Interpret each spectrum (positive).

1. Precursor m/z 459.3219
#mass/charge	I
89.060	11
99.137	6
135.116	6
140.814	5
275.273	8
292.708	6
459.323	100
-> Best ion formula, uncertain: C27H43N2O4+. Confidence 0.52. Retention time: 8.8 min.
Structure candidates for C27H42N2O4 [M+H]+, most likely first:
- O=C(NCCCCCOCCOCCOCc1ccccc1)NC12CC3CC(CC(C3)C1)C2 (24%)
- none of these (76%)

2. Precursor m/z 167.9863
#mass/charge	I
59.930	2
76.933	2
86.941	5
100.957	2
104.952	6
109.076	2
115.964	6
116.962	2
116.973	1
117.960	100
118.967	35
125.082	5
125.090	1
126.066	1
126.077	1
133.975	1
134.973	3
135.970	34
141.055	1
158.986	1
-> Likely inorganic or metal-containing ion. Confidence 0.80. Retention time: 8.9 min.

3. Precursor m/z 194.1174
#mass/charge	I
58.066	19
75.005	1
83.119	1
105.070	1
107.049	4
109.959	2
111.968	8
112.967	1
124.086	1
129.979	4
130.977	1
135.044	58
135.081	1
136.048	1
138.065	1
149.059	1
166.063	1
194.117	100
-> Peaks explained: 135.044 C8H7O2+, 107.049 C7H7O+, 58.066 C3H8N+. Tentatively (4-carboxyphenyl)methyl-trimethylazanium, C[N+](C)(C)Cc1ccc(C(=O)O)cc1 or a related isomer (C11H16NO2, [M]+). Confidence 0.52. Retention time: 8.6 min.
Structure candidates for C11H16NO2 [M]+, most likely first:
- (4-carboxyphenyl)methyl-trimethylazanium, C[N+](C)(C)Cc1ccc(C(=O)O)cc1 (48%)
- (3-carboxyphenyl)methyl-trimethylazanium, C[N+](C)(C)Cc1cccc(C(=O)O)c1 (6%)
- none of these (46%)

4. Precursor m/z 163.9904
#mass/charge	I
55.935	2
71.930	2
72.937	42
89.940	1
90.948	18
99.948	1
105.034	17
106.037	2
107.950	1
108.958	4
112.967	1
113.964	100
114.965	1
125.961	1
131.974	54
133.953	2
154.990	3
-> Likely inorganic or metal-containing ion. Confidence 0.80. Retention time: 8.5 min.

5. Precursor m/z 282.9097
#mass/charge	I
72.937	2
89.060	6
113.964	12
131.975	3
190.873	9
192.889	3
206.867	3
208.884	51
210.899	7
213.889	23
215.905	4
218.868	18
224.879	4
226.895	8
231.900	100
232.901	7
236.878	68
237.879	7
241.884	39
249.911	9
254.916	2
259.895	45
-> Likely inorganic or metal-containing ion. Confidence 0.80. Retention time: 9.0 min.

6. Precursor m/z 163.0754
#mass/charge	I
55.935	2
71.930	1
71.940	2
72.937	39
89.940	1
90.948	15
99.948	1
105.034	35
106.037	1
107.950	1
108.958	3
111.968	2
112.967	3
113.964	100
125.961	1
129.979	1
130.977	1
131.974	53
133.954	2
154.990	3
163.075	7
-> Ion formula C10H11O2+; adduct and structure open. Some main peaks are unassigned, so the spectrum may be mixed. Retention time: 8.6 min.

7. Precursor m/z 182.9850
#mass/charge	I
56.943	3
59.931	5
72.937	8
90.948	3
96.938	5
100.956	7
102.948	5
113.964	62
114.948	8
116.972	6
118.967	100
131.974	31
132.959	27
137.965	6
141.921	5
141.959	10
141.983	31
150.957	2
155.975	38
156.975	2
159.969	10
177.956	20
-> Likely inorganic or metal-containing ion. Confidence 0.80. Retention time: 9.0 min.

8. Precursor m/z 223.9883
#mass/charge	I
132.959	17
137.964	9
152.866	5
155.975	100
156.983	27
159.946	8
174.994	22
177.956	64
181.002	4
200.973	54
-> Likely inorganic or metal-containing ion. Confidence 0.80. Retention time: 8.9 min.

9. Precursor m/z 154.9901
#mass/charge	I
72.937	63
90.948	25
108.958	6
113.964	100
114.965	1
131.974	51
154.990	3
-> Likely inorganic or metal-containing ion. Confidence 0.80. Retention time: 9.0 min.

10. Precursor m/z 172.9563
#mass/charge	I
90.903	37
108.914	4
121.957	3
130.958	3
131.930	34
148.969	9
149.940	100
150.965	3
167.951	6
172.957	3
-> Likely inorganic or metal-containing ion. Confidence 0.80. Retention time: 8.8 min.

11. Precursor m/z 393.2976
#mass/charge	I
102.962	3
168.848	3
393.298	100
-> Ion formula C22H42NaO4+; adduct and structure open. A better scan would help confirm this. Retention time: 9.0 min.

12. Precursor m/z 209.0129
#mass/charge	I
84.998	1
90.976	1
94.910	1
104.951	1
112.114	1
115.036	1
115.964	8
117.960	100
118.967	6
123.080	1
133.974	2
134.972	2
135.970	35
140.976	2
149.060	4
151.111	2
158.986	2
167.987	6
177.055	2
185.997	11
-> Likely inorganic or metal-containing ion. Confidence 0.80. Retention time: 8.7 min.

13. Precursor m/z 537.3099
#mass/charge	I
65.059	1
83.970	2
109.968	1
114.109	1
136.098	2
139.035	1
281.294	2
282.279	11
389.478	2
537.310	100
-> Best ion formula, uncertain: C31H47NaO4P+. Another ion of the same compound would help confirm this. Retention time: 8.9 min.

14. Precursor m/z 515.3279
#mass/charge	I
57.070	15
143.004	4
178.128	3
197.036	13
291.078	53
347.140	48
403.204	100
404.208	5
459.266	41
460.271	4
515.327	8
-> Ion C31H48O4P+, likely [M+H]+ of C31H47O4P; structure open. Confidence 0.82. Retention time: 8.9 min.

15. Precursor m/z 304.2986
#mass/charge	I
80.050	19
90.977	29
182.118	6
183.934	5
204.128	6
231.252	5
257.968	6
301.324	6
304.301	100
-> Ion formula C21H38N+; adduct and structure open. A better scan would help confirm this. Retention time: 8.8 min.

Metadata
Instrument: Q Exactive
Run type: blank
Method: C18 RP-UHPLC Q Exactive positive
Title: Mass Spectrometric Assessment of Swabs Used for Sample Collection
